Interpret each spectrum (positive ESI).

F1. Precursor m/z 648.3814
{69.0339, 11} [C4H5O+] / {87.0444, 20} [C4H7O2+] / {89.0598, 100} [C4H9O2+] / {91.8904, 10} / {95.0493, 11} [C6H7O+] / {99.0442, 28} [C5H7O2+] / {111.0445, 13} [C6H7O2+] / {133.0864, 55} [C6H13O3+] /
{155.0711, 13} [C8H11O3+] / {164.0708, 35} [C9H10NO2+] / {177.1132, 12} [C8H17O4+] / {182.0816, 62} [C9H12NO3+] / {324.1904, 10} / {347.1588, 9}
Tentative composition C28H58NO15+. This scan alone may not settle the call. Estimated probability 0.88. Eluted at 163 s.

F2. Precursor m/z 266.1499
{87.0442, 7} [C4H7O2+] / {101.0599, 7} [C5H9O2+] / {121.0651, 47} [C8H9O+] / {134.0969, 5} [C9H12N+] / {146.0927, 100} [C5H12N3O2+] / {147.0962, 6} / {165.1024, 6} [C9H13N2O+] / {176.1074, 40} [C11H14NO+ (C2H6N2O2 lost)] /
{180.1023, 10} [C10H14NO2+ (C3H6N2O lost)] / {192.1023, 25} [C11H14NO2+ (C2H6N2O lost)] / {204.1023, 46} [C12H14NO2+ (CH6N2O lost)] / {209.1290, 6} [C11H17N2O2+ (C2H3NO lost)] / {222.1128, 21} [C12H16NO3+ (CH4N2 lost)] / {266.1493, 12} [C13H20N3O3+ (precursor)]
Tentative composition C13H20N3O3+. Estimated probability 0.71. Eluted at 77 s.

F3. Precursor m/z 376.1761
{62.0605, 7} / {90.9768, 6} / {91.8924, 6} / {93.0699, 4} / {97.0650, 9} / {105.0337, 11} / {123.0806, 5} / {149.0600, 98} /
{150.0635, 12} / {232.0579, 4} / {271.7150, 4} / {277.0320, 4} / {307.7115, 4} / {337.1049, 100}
Composition C20H26NO6+; not identified further. Some main peaks are unassigned, so the spectrum may be mixed. Eluted at 307 s.

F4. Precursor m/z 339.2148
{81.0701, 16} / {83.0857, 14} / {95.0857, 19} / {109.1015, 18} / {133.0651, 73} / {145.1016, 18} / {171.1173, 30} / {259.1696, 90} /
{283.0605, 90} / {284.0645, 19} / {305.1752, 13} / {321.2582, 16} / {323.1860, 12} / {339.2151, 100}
Low-mass fragments fit 171.1173 C13H15+, 145.1016 C11H13+, 109.1015 C8H13+, 95.0857 C7H11+, 83.0857 C6H11+, 81.0701 C6H9+. Eluted at 297 s.

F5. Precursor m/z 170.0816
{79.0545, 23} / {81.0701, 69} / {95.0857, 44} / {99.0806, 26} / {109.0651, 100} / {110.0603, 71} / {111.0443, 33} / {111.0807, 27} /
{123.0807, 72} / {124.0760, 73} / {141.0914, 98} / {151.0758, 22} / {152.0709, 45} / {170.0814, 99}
Neutral losses: H2O to 152.0709, CH2O2 to 124.0760, C2H4O2 to 110.0603. Low-mass fragments fit 152.0709 C8H10NO2+, 124.0760 C7H10NO+, 123.0807 C8H11O+, 111.0807 C7H11O+, 111.0443 C6H7O2+, 110.0603 C6H8NO+, 109.0651 C7H9O+, 99.0806 C6H11O+, 95.0857 C7H11+, 81.0701 C6H9+, 79.0545 C6H7+. Eluted at 53 s.

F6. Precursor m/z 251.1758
{55.0548, 39} [C4H7+] / {83.0493, 13} [C5H7O+] / {84.0810, 10} [C5H10N+] / {101.0599, 52} [C5H9O2+] / {106.0655, 9} [C7H8N+] / {112.0760, 13} [C6H10NO+] / {123.0919, 100} [C7H11N2+] / {130.0866, 31} [C6H12NO2+] /
{133.0764, 12} [C8H9N2+] / {135.0921, 20} [C8H11N2+] / {151.1232, 42} [C9H15N2+] / {152.0710, 29} [C8H10NO2+ (C6H13N lost)] / {234.1601, 30} / {251.1755, 89} [C14H23N2O2+ (precursor)]
Tentative composition C14H23N2O2+. Estimated probability 0.88. Eluted at 90 s.

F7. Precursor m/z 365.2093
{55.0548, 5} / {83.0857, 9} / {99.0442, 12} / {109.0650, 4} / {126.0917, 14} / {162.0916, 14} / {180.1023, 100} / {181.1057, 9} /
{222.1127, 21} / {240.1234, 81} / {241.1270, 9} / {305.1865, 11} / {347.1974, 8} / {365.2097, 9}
Ranked ion formulas (unconfirmed): C19H29N2O5+ (score 0.64, explains 85%). If right, neutral C19H28N2O5, [M+H]+. Assuming C19H29N2O5+: main product ions: 347.1974 C19H27N2O4+, 305.1865 C17H25N2O3+, 240.1234 C12H18NO4+, 222.1127 C12H16NO3+, 180.1023 C10H14NO2+, 162.0916 C10H12NO+, 126.0917 C7H12NO+, 99.0442 C5H7O2+, 83.0857 C6H11+, 55.0548 C4H7+. Eluted at 210 s.

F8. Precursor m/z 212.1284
{83.0857, 4} / {95.0492, 2} / {105.0336, 70} [C7H5O+ benzoyl] / {106.0369, 16} / {126.0916, 6} / {149.0599, 100} [C9H9O2+ (piece *CCOC(=O)c1ccccc1)] / {149.0962, 3} / {150.0632, 33} /
{194.1180, 3} / {212.1283, 3} [C11H18NO3+ (precursor)]
Likely 2-ethoxyethyl benzoate, CCOCCOC(=O)c1ccccc1 (C11H14O3, [M+NH4]+). Estimated probability 0.74. Eluted at 192 s.
Chance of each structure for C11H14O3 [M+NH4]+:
  2-ethoxyethyl benzoate, CCOCCOC(=O)c1ccccc1, p=0.74
  2-ethoxy-2-phenyl-1,3-dioxolane, CCOC1(c2ccccc2)OCCO1, p=0.06
  something else, p=0.20

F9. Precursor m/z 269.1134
{70.0655, 21} [C4H8N+] / {98.0602, 16} [C5H8NO+] / {101.0601, 10} [C5H9O2+] / {112.0760, 10} [C6H10NO+] / {138.0553, 17} [C7H8NO2+] / {140.0710, 100} [C7H10NO2+] / {169.0971, 10} [C8H13N2O2+] / {183.1498, 31} /
{184.0608, 21} [C8H10NO4+ (C4H7NO lost)] / {211.1446, 99} / {223.1083, 22} [C11H15N2O3+ (CH2O2 lost)] / {252.1234, 10} / {253.1661, 19} / {269.1136, 42} [C12H17N2O5+ (precursor)]
Ion C12H17N2O5+, likely [M+H]+ of C12H16N2O5; structure open. Class: Carboxylic acids and derivatives. This scan alone may not settle the call. Estimated probability 0.81. Eluted at 50 s.

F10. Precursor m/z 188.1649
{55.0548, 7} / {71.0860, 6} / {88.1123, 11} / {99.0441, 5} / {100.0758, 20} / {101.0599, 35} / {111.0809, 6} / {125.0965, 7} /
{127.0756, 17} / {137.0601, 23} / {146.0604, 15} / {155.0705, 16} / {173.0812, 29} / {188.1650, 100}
Ion C10H22NO2+, likely [M+H]+ of C10H21NO2; structure open. Eluted at 77 s.

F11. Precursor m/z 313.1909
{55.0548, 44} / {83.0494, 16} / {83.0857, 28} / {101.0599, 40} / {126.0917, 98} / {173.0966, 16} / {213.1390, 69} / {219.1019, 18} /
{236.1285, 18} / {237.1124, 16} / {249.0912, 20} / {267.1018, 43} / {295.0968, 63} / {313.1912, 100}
Low-mass fragments fit 126.0917 C7H12NO+, 101.0599 C5H9O2+, 83.0857 C6H11+, 83.0494 C5H7O+, 55.0548 C4H7+. Eluted at 190 s.

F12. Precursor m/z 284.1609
{70.0655, 25} [C4H8N+] / {72.0811, 14} [C4H10N+] / {101.0599, 23} [C5H9O2+] / {107.0493, 22} [C7H7O+] / {116.0708, 27} [C5H10NO2+] / {118.0865, 32} [C5H12NO2+] / {149.0600, 17} [C9H9O2+] / {153.0410, 70} /
{153.1024, 16} [C8H13N2O+] / {168.1134, 85} [C8H14N3O+] / {196.0950, 16} / {214.1190, 64} [C9H16N3O3+ (C4H6O lost)] / {238.1552, 22} [C12H20N3O2+ (CH2O2 lost)] / {284.1601, 100} [C13H22N3O4+ (precursor)]
Ion C13H22N3O4+, likely [M+H]+ of C13H21N3O4; structure open. Estimated probability 0.84. Eluted at 28 s.

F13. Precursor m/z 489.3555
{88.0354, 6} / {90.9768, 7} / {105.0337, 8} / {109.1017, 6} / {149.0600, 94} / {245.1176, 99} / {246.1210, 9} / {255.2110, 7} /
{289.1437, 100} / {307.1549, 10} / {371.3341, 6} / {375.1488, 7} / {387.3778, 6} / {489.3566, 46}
Low-mass fragments fit 109.1017 C8H13+. Eluted at 276 s.

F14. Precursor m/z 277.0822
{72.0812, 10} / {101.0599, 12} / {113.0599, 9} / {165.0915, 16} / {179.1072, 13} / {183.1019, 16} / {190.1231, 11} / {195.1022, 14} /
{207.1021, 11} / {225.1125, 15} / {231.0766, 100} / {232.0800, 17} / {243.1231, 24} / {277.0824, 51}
Tentative composition C13H13N2O5+. Eluted at 56 s.

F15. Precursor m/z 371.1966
{55.0547, 6} [C4H7+] / {70.0655, 7} [C4H8N+] / {84.0810, 14} [C5H10N+] / {86.0966, 13} [C5H12N+] / {89.0597, 4} / {101.0599, 10} [C5H9O2+] / {111.0442, 5} [C6H7O2+] / {115.0392, 4} [C5H7O3+] /
{116.0708, 8} [C5H10NO2+] / {129.1025, 9} [C6H13N2O+] / {227.1547, 12} [C15H19N2+] / {253.1336, 7} [C16H17N2O+] / {271.1447, 6} [C16H19N2O2+] / {371.1961, 100} [C21H27N2O4+ (precursor)]
Tentative composition C21H27N2O4+. Estimated probability 0.60. Eluted at 122 s.

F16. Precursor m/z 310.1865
{99.0442, 47} [C5H7O2+] / {107.0857, 35} [C8H11+] / {109.0650, 27} [C7H9O+] / {109.1014, 45} [C8H13+] / {123.0807, 55} [C8H11O+] / {125.0964, 100} [C8H13O+] / {127.1121, 39} [C8H15O+] / {149.0965, 27} [C10H13O+] /
{155.1068, 75} [C9H15O2+] / {165.1276, 30} [C11H17O+] / {173.1175, 81} [C9H17O3+] / {189.1279, 43} / {275.1493, 51} [C13H23O6+ (H2O + NH3 lost)] / {275.2008, 27}
Ion C13H28NO7+, likely [M+NH4]+ of C13H24O7; structure open. This scan alone may not settle the call. Estimated probability 0.93. Eluted at 166 s.

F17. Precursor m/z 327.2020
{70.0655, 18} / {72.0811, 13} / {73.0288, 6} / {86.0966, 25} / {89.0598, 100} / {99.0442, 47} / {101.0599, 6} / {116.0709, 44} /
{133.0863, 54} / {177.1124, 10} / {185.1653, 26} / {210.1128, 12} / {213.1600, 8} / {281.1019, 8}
Low-mass fragments fit 133.0863 C6H13O3+, 116.0709 C5H10NO2+, 101.0599 C5H9O2+, 99.0442 C5H7O2+, 89.0598 C4H9O2+, 86.0966 C5H12N+, 73.0288 C3H5O2+, 72.0811 C4H10N+, 70.0655 C4H8N+. Often a marker: 133.0863 (polyethylene glycol unit), 89.0598 (polyethylene glycol unit), 86.0966 (leucine or isoleucine immonium); isomers are possible. Eluted at 135 s.

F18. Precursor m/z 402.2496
{99.0442, 47} [C5H7O2+] / {123.0807, 34} [C8H11O+] / {125.0964, 23} [C8H13O+] / {165.0914, 37} [C10H13O2+] / {166.0864, 43} [C9H12NO2+] / {167.1069, 22} [C10H15O2+] / {168.1021, 52} [C9H14NO2+] / {183.1020, 40} [C10H15O3+] /
{276.1234, 24} / {278.1027, 20} / {278.1391, 63} / {293.1866, 25} / {331.1915, 37} [C20H27O4+ (H9NO3 lost)] / {349.2010, 100} [C20H29O5+ (2 H2O + NH3 lost)]
Tentative composition C20H36NO7+. This scan alone may not settle the call. Estimated probability 0.77. Eluted at 213 s.

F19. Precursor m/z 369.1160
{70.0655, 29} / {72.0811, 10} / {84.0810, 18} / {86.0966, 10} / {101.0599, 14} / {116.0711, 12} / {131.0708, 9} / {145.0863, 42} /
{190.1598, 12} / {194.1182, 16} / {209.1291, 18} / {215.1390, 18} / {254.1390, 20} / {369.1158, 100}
Low-mass fragments fit 145.0863 C7H13O3+, 131.0708 C6H11O3+, 116.0711 C5H10NO2+, 101.0599 C5H9O2+, 86.0966 C5H12N+, 84.0810 C5H10N+, 72.0811 C4H10N+, 70.0655 C4H8N+. Often a marker: 86.0966 (leucine or isoleucine immonium), 84.0810 (lysine or pipecolate immonium), 70.0655 (proline immonium); isomers are possible. Eluted at 128 s.

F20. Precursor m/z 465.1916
{58.0656, 42} [C3H8N+] / {86.0966, 25} [C5H12N+] / {89.0599, 17} / {120.0812, 14} [C8H10N+] / {181.0498, 36} / {207.0655, 11} / {208.0737, 26} / {225.0759, 11} /
{226.0836, 13} [C9H12N3O4+] / {390.1230, 12} [C17H20N5O4S+ (C3H9NO lost)] / {416.1389, 12} [C19H22N5O4S+ (CH7NO lost)] / {447.1810, 50} [C20H27N6O4S+ (H2O lost)] / {448.1832, 15} / {465.1916, 100} [C20H29N6O5S+ (precursor)]
Tentative composition C20H29N6O5S+. Estimated probability 0.58. Eluted at 168 s.
Chance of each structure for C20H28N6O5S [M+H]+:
  CCOc1ccc(S(=O)(=O)NCCNC)cc1-c1nc2c(CCCO)nn(C)c2c(=O)[nH]1, p=0.14
  something else, p=0.86

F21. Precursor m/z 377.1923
{72.0812, 13} [C4H10N+] / {116.0709, 36} [C5H10NO2+] / {150.0917, 27} [C9H12NO+] / {180.1021, 9} [C10H14NO2+] / {198.1130, 18} [C10H16NO3+] / {215.1394, 23} [C10H19N2O3+] / {216.1234, 71} [C10H18NO4+] / {293.1498, 87} [C15H21N2O4+ (CH8O4 lost)] /
{294.1528, 16} / {323.1609, 9} [C16H23N2O5+ (3 H2O lost)] / {341.1711, 100} [C16H25N2O6+ (2 H2O lost)] / {342.1750, 19} / {359.1815, 24} [C16H27N2O7+ (H2O lost)] / {377.1917, 13} [C16H29N2O8+ (precursor)]
Ion C16H29N2O8+, likely [M+H]+ of C16H28N2O8; structure open. Class: Carboxylic acids and derivatives. Estimated probability 0.90. Eluted at 39 s.
Chance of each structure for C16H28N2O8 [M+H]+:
  CC(C)C(NCC(=O)C(O)C(O)C(O)CO)C(=O)N1CCCC1C(=O)O (in silico), p=0.09
  CC(C)C(NCC1(O)OC(CO)C(O)C1O)C(=O)N1CCCC1C(=O)O (in silico), p=0.05
  something else, p=0.86

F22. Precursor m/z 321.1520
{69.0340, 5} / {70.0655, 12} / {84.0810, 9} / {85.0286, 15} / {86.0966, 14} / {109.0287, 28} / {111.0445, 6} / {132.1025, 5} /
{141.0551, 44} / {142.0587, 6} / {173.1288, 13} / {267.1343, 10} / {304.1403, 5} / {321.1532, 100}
Low-mass fragments fit 173.1288 C8H17N2O2+, 141.0551 C7H9O3+, 132.1025 C6H14NO2+, 111.0445 C6H7O2+, 109.0287 C6H5O2+, 86.0966 C5H12N+, 85.0286 C4H5O2+, 84.0810 C5H10N+, 70.0655 C4H8N+, 69.0340 C4H5O+. Often a marker: 86.0966 (leucine or isoleucine immonium), 84.0810 (lysine or pipecolate immonium), 70.0655 (proline immonium); isomers are possible. Eluted at 28 s.

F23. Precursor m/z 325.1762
{55.0548, 4} [C4H7+] / {84.0809, 4} [C5H10N+] / {100.0758, 11} [C5H10NO+] / {101.0599, 7} [C5H9O2+] / {120.0811, 8} [C8H10N+] / {142.0477, 5} / {165.1025, 9} [C9H13N2O+] / {166.0867, 7} [C9H12NO2+] /
{179.1181, 3} / {196.1087, 8} / {225.1228, 4} [C11H17N2O3+] / {265.1549, 79} [C14H21N2O3+ (C2H4O2 lost)] / {266.1587, 11} / {325.1761, 100} [C16H25N2O5+ (precursor)]
Tentative composition C16H25N2O5+. This scan alone may not settle the call. Estimated probability 0.85. Eluted at 34 s.

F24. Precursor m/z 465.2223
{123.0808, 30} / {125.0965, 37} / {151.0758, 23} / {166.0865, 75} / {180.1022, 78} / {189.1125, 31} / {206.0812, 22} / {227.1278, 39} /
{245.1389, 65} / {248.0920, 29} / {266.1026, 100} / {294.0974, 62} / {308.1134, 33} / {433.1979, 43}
Neutral losses: CH4O to 433.1979. Low-mass fragments fit 125.0965 C8H13O+, 123.0808 C8H11O+. Eluted at 212 s.

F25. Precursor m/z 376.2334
{59.0497, 67} [C3H7O+] / {69.0703, 22} [C5H9+] / {71.0495, 22} [C4H7O+] / {81.0701, 19} [C6H9+] / {83.0857, 21} [C6H11+] / {97.1015, 23} [C7H13+] / {99.0443, 23} [C5H7O2+] / {107.0858, 27} [C8H11+] /
{109.0650, 23} [C7H9O+] / {125.0965, 56} [C8H13O+] / {189.1124, 34} [C9H17O4+] / {227.1280, 26} [C12H19O4+] / {245.1385, 86} [C12H21O5+] / {252.1234, 100}
Ion C18H34NO7+, likely [M+NH4]+ of C18H30O7; structure open. Estimated probability 0.89. Eluted at 210 s.

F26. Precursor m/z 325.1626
{71.0495, 16} [C4H7O+] / {93.0701, 16} [C7H9+] / {95.0857, 16} [C7H11+] / {99.0443, 21} [C5H7O2+] / {105.0336, 16} [C7H5O+] / {107.0857, 21} [C8H11+] / {109.1014, 16} [C8H13+] / {125.0966, 17} [C8H13O+] /
{149.0600, 100} [C9H9O2+] / {159.0657, 13} [C7H11O4+] / {164.0707, 16} / {267.0681, 13} / {303.0897, 25} / {325.1624, 93} [C15H26NaO6+ (precursor)]
Tentative composition C15H26NaO6+. This spectrum alone may not be enough to confirm it. Estimated probability 0.57. Eluted at 237 s.

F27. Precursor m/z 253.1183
{99.0443, 5} [C5H7O2+] / {107.0857, 4} [C8H11+] / {109.0650, 6} [C7H9O+] / {125.0964, 6} [C8H13O+] / {149.0713, 31} [C8H9N2O+] / {193.0976, 5} [C10H13N2O2+ (C2H4O2 lost)] / {213.0438, 7} / {217.1441, 4} /
{231.0543, 14} / {235.1077, 6} [C12H15N2O3+ (H2O lost)] / {237.1490, 4} / {239.1029, 100} [C11H15N2O4+ (CH2 lost)] / {240.1066, 13} / {253.1183, 15} [C12H17N2O4+ (precursor)]
Ion C12H17N2O4+, likely [M+H]+ of C12H16N2O4; structure open. Estimated probability 0.80. Eluted at 159 s.

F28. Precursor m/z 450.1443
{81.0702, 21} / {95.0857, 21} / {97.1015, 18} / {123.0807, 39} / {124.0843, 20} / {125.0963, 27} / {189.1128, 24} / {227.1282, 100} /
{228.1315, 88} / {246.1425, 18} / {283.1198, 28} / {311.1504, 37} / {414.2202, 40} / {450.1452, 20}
Low-mass fragments fit 125.0963 C8H13O+, 123.0807 C8H11O+, 97.1015 C7H13+, 95.0857 C7H11+, 81.0702 C6H9+. Eluted at 232 s.

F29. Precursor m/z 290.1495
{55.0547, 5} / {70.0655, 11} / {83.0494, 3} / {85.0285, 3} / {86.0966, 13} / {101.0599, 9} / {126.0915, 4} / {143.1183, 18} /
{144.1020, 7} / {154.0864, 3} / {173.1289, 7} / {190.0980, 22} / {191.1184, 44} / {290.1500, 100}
Low-mass fragments fit 173.1289 C8H17N2O2+, 143.1183 C7H15N2O+, 101.0599 C5H9O2+, 86.0966 C5H12N+, 85.0285 C4H5O2+, 83.0494 C5H7O+, 70.0655 C4H8N+, 55.0547 C4H7+. Often a marker: 86.0966 (leucine or isoleucine immonium), 70.0655 (proline immonium); isomers are possible. Ranked ion formulas (unconfirmed): C15H20N3O3+ (score 0.18, explains 97%). Eluted at 39 s.

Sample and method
Species: Homo sapiens
MS platform: Q Exactive
Study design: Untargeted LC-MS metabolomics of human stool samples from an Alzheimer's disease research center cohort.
Material: stool
Dataset: U19 Stanford ADRC Samples
